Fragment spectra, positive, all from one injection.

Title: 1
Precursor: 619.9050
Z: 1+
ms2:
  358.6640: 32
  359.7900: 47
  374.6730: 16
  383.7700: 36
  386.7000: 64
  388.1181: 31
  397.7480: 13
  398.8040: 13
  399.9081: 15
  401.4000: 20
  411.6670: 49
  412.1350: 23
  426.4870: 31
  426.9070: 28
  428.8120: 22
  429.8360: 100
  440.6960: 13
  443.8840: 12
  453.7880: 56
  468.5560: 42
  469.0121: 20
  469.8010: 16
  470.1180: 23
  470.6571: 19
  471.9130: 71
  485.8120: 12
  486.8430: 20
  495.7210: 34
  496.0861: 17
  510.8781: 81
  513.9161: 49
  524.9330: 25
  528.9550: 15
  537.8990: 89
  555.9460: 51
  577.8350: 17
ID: Reads as inorganic or metal-containing ion. (p = 0.65). Observed at 54.6 min.

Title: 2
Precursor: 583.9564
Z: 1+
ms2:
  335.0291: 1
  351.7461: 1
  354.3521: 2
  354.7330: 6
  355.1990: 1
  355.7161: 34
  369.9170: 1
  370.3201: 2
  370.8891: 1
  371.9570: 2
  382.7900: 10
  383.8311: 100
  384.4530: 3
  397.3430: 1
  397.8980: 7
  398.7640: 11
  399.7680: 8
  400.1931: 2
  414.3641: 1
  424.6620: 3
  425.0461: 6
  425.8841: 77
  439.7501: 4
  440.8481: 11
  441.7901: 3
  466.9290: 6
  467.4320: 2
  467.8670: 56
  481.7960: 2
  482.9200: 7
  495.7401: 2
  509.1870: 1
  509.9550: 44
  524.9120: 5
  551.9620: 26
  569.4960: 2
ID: Reads as inorganic or metal-containing ion. (p = 0.65). Observed at 54.6 min.

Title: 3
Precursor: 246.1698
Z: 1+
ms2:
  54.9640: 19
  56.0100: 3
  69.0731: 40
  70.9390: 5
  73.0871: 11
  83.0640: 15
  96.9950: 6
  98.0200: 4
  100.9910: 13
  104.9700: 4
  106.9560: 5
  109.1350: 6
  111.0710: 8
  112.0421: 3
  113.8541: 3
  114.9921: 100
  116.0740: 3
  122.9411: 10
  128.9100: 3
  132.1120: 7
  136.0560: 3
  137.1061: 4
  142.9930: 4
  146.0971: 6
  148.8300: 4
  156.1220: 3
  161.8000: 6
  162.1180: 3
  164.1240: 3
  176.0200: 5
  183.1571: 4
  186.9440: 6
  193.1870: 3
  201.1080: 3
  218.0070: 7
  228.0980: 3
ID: Tentative composition C12H24NO4+. Some main peaks are unassigned, so the spectrum may be mixed. Observed at 54.6 min.

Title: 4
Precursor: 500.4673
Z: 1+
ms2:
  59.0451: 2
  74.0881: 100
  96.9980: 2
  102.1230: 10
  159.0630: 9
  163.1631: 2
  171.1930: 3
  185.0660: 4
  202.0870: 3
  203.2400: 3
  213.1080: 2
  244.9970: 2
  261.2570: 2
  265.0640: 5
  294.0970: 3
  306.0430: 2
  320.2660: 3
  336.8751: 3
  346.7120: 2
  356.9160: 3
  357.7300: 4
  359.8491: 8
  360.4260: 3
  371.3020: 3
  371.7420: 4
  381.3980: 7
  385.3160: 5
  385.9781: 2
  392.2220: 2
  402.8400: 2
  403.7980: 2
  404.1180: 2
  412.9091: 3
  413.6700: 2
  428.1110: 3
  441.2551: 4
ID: Tentative composition C30H62NO4+. This scan alone may not settle the call. Some main peaks are unassigned, so the spectrum may be mixed. Observed at 54.6 min.

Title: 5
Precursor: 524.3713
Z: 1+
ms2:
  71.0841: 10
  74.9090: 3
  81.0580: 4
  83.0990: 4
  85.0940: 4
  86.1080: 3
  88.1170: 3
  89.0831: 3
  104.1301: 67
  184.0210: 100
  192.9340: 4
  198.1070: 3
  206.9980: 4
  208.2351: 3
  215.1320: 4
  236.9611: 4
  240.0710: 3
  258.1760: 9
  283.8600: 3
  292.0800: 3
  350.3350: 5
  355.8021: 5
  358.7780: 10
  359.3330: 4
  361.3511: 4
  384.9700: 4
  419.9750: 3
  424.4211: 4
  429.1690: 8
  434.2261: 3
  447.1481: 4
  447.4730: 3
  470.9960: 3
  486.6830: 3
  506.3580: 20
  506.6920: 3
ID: Tentative composition C26H55NO7P+. This scan alone may not settle the call. Some main peaks are unassigned, so the spectrum may be mixed. Observed at 54.6 min.

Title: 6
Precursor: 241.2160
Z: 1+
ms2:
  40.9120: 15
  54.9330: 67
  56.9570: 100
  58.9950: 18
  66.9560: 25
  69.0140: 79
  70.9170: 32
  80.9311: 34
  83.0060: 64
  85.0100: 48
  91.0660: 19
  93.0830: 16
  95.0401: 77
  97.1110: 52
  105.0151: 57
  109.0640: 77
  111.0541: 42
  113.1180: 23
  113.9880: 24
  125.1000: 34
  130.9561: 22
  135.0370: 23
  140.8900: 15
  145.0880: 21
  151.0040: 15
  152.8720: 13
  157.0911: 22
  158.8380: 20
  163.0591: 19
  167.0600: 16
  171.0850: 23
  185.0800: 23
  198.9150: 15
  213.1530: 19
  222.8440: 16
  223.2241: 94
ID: Tentative composition C15H29O2+. This scan alone may not settle the call. Some main peaks are unassigned, so the spectrum may be mixed. Observed at 54.6 min.

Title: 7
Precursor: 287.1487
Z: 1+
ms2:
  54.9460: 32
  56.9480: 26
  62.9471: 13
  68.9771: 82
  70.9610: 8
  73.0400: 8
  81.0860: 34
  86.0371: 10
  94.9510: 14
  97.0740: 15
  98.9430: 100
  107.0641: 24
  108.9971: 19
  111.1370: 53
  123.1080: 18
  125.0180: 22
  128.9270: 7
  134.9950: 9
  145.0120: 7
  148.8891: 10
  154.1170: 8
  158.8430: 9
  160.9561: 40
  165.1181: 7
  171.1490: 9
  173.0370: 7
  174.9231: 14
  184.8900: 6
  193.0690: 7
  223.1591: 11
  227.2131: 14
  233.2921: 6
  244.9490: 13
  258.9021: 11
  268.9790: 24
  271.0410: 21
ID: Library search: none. No confident formula. Observed at 54.6 min.

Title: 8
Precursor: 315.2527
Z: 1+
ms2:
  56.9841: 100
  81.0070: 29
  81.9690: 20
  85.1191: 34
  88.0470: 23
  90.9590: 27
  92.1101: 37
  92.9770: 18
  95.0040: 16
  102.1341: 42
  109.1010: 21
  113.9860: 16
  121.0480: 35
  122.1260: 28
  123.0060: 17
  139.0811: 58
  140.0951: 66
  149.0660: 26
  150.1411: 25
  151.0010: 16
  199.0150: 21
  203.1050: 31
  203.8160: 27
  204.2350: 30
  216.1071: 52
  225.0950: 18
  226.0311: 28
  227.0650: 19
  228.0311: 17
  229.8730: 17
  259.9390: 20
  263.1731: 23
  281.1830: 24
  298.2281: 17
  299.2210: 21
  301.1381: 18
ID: Tentative composition C18H35O4+. This scan alone may not settle the call. Some main peaks are unassigned, so the spectrum may be mixed. Observed at 54.6 min.

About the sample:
Organism: Homo sapiens
Mass spectrometer: Orbitrap Eclipse
Run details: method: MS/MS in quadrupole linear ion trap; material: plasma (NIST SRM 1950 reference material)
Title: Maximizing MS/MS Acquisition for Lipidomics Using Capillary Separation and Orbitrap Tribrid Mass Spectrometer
